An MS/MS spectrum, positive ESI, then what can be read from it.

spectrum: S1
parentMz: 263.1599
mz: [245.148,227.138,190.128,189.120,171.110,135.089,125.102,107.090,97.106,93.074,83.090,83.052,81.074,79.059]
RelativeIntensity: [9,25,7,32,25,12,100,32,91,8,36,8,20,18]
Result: Ion formula probably C14H24NaO3+. The call may need more than this one scan. Much of the strong signal is not assigned to this ion. RT = 206 s

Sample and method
Species: Homo sapiens
Mass spectrometer: maXis
Preparation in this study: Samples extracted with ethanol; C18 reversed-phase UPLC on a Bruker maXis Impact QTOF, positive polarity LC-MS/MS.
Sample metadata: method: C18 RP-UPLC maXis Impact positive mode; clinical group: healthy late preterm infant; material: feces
